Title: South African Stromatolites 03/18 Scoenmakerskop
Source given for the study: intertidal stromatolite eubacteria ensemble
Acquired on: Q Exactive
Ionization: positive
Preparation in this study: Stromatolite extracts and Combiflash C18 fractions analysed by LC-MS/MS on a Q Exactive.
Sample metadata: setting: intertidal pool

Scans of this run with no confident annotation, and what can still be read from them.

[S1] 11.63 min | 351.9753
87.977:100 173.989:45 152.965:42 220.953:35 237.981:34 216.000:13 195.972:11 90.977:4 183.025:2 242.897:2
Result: Reads as inorganic or metal-containing ion. Confidence 0.80.

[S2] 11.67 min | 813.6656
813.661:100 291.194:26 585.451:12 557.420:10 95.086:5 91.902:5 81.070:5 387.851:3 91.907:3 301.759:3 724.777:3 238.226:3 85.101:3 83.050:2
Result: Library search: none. Formula: undetermined. Fragments with one fitting formula: 95.086 C7H11+, 85.101 C6H13+, 81.070 C6H9+.

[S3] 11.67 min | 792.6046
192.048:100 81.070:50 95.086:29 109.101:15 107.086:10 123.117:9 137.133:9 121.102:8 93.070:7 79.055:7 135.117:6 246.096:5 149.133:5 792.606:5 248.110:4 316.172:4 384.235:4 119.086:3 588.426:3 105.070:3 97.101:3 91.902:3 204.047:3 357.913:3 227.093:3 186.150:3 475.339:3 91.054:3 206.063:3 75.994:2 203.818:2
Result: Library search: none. Formula: undetermined. Fragments with one fitting formula: 109.101 C8H13+, 95.086 C7H11+, 81.070 C6H9+.

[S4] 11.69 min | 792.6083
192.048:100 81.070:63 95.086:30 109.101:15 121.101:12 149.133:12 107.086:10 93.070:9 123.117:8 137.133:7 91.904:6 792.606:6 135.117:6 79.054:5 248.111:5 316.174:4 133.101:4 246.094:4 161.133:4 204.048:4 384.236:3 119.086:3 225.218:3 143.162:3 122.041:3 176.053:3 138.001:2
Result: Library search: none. Formula: undetermined. Fragments with one fitting formula: 109.101 C8H13+, 95.086 C7H11+, 81.070 C6H9+.

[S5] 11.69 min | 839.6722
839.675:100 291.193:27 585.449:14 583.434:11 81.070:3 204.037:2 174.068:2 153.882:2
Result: Assigned ions: 585.449 C35H62NaO5+, 583.434 C35H60NaO5+, 291.193 C16H28NaO3+, 81.070 C6H9+. Ion formula probably C51H92NaO7+.

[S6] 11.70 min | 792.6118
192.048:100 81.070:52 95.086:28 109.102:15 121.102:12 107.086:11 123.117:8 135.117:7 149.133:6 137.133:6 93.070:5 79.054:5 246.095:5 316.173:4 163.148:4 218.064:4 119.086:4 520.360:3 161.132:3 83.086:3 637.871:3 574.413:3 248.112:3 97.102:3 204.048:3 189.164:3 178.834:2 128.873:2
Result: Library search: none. Formula: undetermined. Fragments with one fitting formula: 109.102 C8H13+, 95.086 C7H11+, 81.070 C6H9+.

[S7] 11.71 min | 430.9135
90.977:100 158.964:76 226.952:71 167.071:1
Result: Probably not a sample metabolite as such: salt cluster ion, C6H6O12Na7+. Confidence 0.84.

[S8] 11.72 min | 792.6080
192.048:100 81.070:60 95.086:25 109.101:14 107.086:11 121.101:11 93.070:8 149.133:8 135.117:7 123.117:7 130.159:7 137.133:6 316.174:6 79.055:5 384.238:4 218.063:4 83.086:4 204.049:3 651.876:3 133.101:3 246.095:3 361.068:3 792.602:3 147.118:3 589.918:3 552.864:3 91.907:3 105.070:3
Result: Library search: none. Formula: undetermined. Fragments with one fitting formula: 109.101 C8H13+, 95.086 C7H11+, 81.070 C6H9+.

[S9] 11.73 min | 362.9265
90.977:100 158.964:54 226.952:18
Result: Reads as inorganic or metal-containing ion. Confidence 0.80.

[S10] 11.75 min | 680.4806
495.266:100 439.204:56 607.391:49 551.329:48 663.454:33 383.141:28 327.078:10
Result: [M+NH4]+ of C42H63O4P, probably Tris(2,4-di-tert-butylphenyl)phosphate, CC(C)(C)c1ccc(OP(=O)(Oc2ccc(C(C)(C)C)cc2C(C)(C)C)Oc2ccc(C(C)(C)C)cc2C(C)(C)C)c(C(C)(C)C)c1. Likely class: Organic phosphoric acids and derivatives. Confidence 0.84.
Chance of each structure for C42H63O4P [M+NH4]+: Tris(2,4-di-tert-butylphenyl)phosphate, CC(C)(C)c1ccc(OP(=O)(Oc2ccc(C(C)(C)C)cc2C(C)(C)C)Oc2ccc(C(C)(C)C)cc2C(C)(C)C)c(C(C)(C)C)c1 84% | something else 16%

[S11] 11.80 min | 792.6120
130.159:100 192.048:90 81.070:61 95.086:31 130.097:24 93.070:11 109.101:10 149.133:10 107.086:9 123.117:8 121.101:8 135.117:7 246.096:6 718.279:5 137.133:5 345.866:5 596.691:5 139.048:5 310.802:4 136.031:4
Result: Ion formula probably C50H82NO6+. This scan alone may not settle the call. Confidence 0.50.

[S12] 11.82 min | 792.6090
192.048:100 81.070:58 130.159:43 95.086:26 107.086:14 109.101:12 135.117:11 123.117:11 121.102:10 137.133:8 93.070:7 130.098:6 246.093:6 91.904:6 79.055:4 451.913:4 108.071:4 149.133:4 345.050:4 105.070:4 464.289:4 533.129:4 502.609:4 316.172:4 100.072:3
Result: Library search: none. Formula: undetermined. Fragments with one fitting formula: 130.159 C8H20N+, 95.086 C7H11+, 81.070 C6H9+.

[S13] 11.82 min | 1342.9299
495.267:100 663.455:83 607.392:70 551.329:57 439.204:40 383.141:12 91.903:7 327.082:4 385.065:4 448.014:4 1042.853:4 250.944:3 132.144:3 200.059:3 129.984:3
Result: Ion formula probably C84H130NO8P2+. This ion alone may not settle the call. Much of the strong signal is not assigned to this ion.

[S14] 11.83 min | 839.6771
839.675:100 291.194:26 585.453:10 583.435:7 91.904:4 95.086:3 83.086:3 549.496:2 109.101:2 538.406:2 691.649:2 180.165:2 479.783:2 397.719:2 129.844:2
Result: Fragments: 585.453 C37H61O5+, 583.435 C35H60NaO5+, 291.194 C16H28NaO3+, 95.086 C7H11+. Ion formula probably C51H92NaO7+.

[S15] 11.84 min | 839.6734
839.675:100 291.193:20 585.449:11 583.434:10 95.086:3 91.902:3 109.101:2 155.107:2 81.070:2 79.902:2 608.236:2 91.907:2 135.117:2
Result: Main product ions: 585.449 C35H62NaO5+, 291.193 C16H28NaO3+. Ion formula probably C51H92NaO7+.

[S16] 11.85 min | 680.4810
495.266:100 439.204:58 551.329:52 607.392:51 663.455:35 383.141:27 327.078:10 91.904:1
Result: [M+NH4]+ of C42H63O4P, probably Tris(2,4-di-tert-butylphenyl)phosphate, CC(C)(C)c1ccc(OP(=O)(Oc2ccc(C(C)(C)C)cc2C(C)(C)C)Oc2ccc(C(C)(C)C)cc2C(C)(C)C)c(C(C)(C)C)c1. Likely class: Organic phosphoric acids and derivatives. Confidence 0.84.
Chance of each structure for C42H63O4P [M+NH4]+: Tris(2,4-di-tert-butylphenyl)phosphate, CC(C)(C)c1ccc(OP(=O)(Oc2ccc(C(C)(C)C)cc2C(C)(C)C)Oc2ccc(C(C)(C)C)cc2C(C)(C)C)c(C(C)(C)C)c1 84% | something else 16%
